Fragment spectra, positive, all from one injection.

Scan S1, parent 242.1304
strong (>30%): 168.0570 [C9H11ClN+ loss of C4H10O]
medium (5-30%): 43.0177 [C2H3O+] 57.0697 [C4H9+] 97.0637 [C6H9O+] 116.0627 186.0655 224.9246
weak (<5%): 51.9379 56.0504 72.9346 107.0466 111.1145 113.0687 115.0540 [C9H7+] 120.9712 132.0789 133.0880 142.0041 144.9970 151.0311 153.0895 168.8677 169.0388 169.0622 196.0064 196.8634 205.9942 224.1632
-> Tentatively threo-Dihydrobupropion, CC(NC(C)(C)C)C(O)c1cccc(Cl)c1 (C13H20ClNO, [M+H]+). The call may need more than this one scan.
Candidates for C13H20ClNO [M+H]+, with the chance of each: threo-Dihydrobupropion, CC(NC(C)(C)C)C(O)c1cccc(Cl)c1 0.57 | other 0.43

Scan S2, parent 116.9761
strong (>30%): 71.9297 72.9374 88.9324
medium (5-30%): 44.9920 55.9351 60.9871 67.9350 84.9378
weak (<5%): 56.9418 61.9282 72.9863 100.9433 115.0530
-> Likely inorganic or metal-containing ion.

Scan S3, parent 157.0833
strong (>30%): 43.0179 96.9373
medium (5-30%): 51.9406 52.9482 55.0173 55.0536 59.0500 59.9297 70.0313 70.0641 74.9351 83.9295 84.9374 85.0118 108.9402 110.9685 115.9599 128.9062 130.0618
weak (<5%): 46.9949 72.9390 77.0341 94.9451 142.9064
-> No confident formula. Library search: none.

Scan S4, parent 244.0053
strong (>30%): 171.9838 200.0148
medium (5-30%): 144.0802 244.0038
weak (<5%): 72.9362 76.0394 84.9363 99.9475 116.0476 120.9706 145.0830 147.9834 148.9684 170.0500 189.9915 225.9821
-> Mass differences fit CO2 to 200.0148. No confident formula. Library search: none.

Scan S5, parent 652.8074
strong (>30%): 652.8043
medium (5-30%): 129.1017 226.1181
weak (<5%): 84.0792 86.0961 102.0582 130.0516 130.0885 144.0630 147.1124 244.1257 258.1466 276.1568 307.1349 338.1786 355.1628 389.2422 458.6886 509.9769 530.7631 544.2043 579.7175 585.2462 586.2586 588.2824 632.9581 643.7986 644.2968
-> Low-mass fragments fit 147.1124 C6H15N2O2+, 129.1017 C6H13N2O+, 86.0961 C5H12N+. Possible markers: 86.0961 (leucine or isoleucine immonium). No confident formula. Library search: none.

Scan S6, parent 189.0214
strong (>30%): 117.0009 [C4H5O2S+ loss of C3H4O2]
medium (5-30%): 56.9427 56.9647 57.0692 [C4H9+] 72.9381 88.9686 [C2HO2S+] 91.0526 96.9363 97.9660 98.9492 98.9871 100.9688 [C3HO2S+ loss of C4H8O2] 112.9004 113.9745 121.0497 131.0629 144.0804 144.9915 145.0316 [C6H9O2S+ loss of CO2] 174.0791 189.0185
weak (<5%): 40.9697 51.9380 95.0857 105.0727 161.1118 162.9146 171.9795
-> Best ion formula, uncertain: C7H9O4S+.

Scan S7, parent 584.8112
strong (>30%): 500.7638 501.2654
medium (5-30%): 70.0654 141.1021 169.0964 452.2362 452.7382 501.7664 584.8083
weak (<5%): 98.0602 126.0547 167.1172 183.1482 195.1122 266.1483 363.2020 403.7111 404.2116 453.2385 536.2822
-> Low-mass fragments fit 141.1021 C7H13N2O+, 70.0654 C4H8N+. No confident formula. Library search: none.

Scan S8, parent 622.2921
strong (>30%): 429.2319 [C18H37O11+]
medium (5-30%): 45.0337 [C2H5O+] 89.0596 [C4H9O2+] 103.0391 [C4H7O3+] 133.0855 [C6H13O3+] 177.1102 383.2266 [C17H35O9+] 430.2333 622.2907 [C24H48NO17+ (precursor)]
weak (<5%): 42.0340 87.0428 131.0692 147.0647 [C6H11O4+] 165.0777 175.0959 191.0922 207.1213 221.1375 235.1173 [C10H19O6+] 253.1287 279.1378 295.1685 323.1715 327.2006 367.1948 385.2053 411.2215 590.2013
-> C24H48NO17+; most likely C24H44O17 as [M+NH4]+. No structure assigned. Class: Organooxygen compounds.
Candidates for C24H44O17 [M+NH4]+, with the chance of each: O=C(COCCOCCOCCOCCOCCOCCOCCOCCO)OC1OC(C(=O)O)C(O)C(O)C1O (in silico) 0.17 | other 0.83

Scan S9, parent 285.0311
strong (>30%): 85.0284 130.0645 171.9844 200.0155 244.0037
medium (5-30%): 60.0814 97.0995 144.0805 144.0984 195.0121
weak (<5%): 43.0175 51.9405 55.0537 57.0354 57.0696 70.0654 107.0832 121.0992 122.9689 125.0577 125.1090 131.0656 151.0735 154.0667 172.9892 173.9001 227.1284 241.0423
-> Low-mass fragments fit 85.0284 C4H5O2+. Possible markers: 85.0284 (the acylcarnitine marker). No confident formula. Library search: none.

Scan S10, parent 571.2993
strong (>30%): 543.3018 [C26H39N8O5+ loss of CO] 571.2972 [C27H39N8O6+ (precursor)]
medium (5-30%): 544.3039
weak (<5%): 70.0656 [C4H8N+] 86.0948 143.0800 157.1085 [C6H13N4O+] 192.1143 237.1287 268.1312 285.1516 290.1482 387.2039 396.2295 408.2344 424.2309 457.2239 512.2500 523.7542 525.2908 526.2775 527.2894 532.2538 532.7605 553.2867 [C27H37N8O5+ loss of H2O] 553.7675 556.7510
-> Best ion formula, uncertain: C27H39N8O6+. Class: Carboxylic acids and derivatives.
Candidates for C27H38N8O6 [M+H]+, with the chance of each: N=C(N)NCCCC1NC(=O)C2CCCN2C(=O)CNC(=O)C2CC(O)CN2C(=O)C(Cc2ccccc2)NC1=O (in silico) 0.05 | N=C(N)NCCCC1NC(=O)C2CCCN2C(=O)C(Cc2ccc(O)cc2)NC(=O)CNC(=O)C2CCCN2C1=O (in silico) 0.05 | other 0.90

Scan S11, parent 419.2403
strong (>30%): 175.1179 [C6H15N4O2+] 419.2395 [C20H31N6O4+ (precursor)]
medium (5-30%): 70.0652 [C4H8N+] 217.1313 305.1594 [C15H21N4O3+] 401.2255 402.2150
weak (<5%): 60.0559 99.0891 112.0876 115.0857 120.0806 [C8H10N+] 130.0953 141.1381 157.1100 176.1227 190.0965 [C10H12N3O+] 218.1365 245.1269 262.1513 [C9H20N5O4+] 263.1371 270.1167 288.1372 322.1868 332.1717 333.8196 339.0466 403.2132
-> [M+H]+ of C20H30N6O4; probably prolylphenylalanylarginine, NC(N)=NCCCC(NC(=O)C(Cc1ccccc1)NC(=O)C1CCCN1)C(=O)O or a near isomer. Class: Polypeptides.
Candidates for C20H30N6O4 [M+H]+, with the chance of each: prolylphenylalanylarginine, NC(N)=NCCCC(NC(=O)C(Cc1ccccc1)NC(=O)C1CCCN1)C(=O)O 0.75 | other 0.25

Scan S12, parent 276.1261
strong (>30%): 76.0218 [C2H6NS+] 93.0695 [C7H9+] 132.0103 [C4H6NO2S+] 154.1226 [C9H16NO+] 212.1101 [C11H18NOS+ loss of CH2O2 + H2O] 230.1195 [C11H20NO2S+ loss of CH2O2] 276.1234 [C12H22NO4S+ (precursor)]
medium (5-30%): 56.0499 [C3H6N+] 58.9954 [C2H3S+] 73.0109 [C3H5S+] 86.0079 86.9896 [C3H3OS+] 88.0401 [C3H6NO2+] 91.0523 95.0860 [C7H11+] 97.0106 [C5H5S+] 107.0873 109.1005 [C8H13+] 111.1157 [C8H15+] 120.0115 [C3H6NO2S+] 125.0422 [C7H9S+] 135.0818 137.0961 [C9H13O+] 151.0574 [C9H11S+] 167.0868 172.1343 177.0722 [C11H13S+ loss of CH9NO4] 187.0627
-> Tentatively 2-(7-carboxyheptyl)-1,3-thiazolidine-4-carboxylic acid, O=C(O)CCCCCCCC1NC(C(=O)O)CS1 (C12H21NO4S, [M+H]+). Class: Carboxylic acids and derivatives.
Candidates for C12H21NO4S [M+H]+, with the chance of each: 2-(7-carboxyheptyl)-1,3-thiazolidine-4-carboxylic acid, O=C(O)CCCCCCCC1NC(C(=O)O)CS1 0.62 | other 0.38

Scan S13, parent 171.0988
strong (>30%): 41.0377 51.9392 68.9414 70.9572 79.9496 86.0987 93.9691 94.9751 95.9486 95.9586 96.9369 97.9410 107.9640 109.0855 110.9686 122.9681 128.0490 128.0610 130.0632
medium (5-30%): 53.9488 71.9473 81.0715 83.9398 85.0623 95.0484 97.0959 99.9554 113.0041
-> No confident formula. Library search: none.

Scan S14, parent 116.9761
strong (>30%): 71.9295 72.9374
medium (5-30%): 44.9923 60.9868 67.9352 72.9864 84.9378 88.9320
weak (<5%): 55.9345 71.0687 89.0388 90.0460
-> Likely inorganic or metal-containing ion.

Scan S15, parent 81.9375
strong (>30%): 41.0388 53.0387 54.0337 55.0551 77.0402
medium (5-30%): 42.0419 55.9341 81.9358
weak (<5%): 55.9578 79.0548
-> No confident formula. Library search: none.

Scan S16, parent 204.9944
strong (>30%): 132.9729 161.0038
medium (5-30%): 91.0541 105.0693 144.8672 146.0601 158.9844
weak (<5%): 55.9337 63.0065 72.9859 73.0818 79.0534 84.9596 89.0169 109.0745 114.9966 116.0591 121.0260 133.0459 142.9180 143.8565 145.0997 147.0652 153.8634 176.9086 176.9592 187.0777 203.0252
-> Mass differences fit CO2 to 161.0038. No confident formula. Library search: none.

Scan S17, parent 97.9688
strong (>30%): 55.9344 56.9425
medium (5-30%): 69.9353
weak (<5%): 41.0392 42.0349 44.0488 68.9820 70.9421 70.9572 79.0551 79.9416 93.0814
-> Likely inorganic or metal-containing ion.

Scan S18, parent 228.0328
strong (>30%): 156.0112 [C6H6NO2S+ loss of C3H4O2] 228.0315 [C9H10NO4S+ (precursor)]
medium (5-30%): 56.9646 85.0290 [C4H5O2+] 86.0334 182.0262 [C8H8NO2S+ loss of CH2O2] 184.0425 [C8H10NO2S+ loss of CO2]
weak (<5%): 54.9863 56.0573 83.9734 86.0929 109.9836 157.0169 167.8574 173.9843 187.0534 210.0212
-> Best ion formula, uncertain: C9H10NO4S+.

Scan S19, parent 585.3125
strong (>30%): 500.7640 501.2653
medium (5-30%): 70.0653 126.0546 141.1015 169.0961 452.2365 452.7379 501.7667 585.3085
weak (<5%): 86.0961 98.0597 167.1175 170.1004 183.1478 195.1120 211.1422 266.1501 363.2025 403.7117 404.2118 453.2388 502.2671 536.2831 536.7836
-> Low-mass fragments fit 126.0546 C6H8NO2+, 70.0653 C4H8N+. Possible markers: 70.0653 (proline immonium). No confident formula. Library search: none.

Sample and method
Organism or sample type: Homo sapiens
MS platform: 6545 Q-TOF LC/MS
Dataset: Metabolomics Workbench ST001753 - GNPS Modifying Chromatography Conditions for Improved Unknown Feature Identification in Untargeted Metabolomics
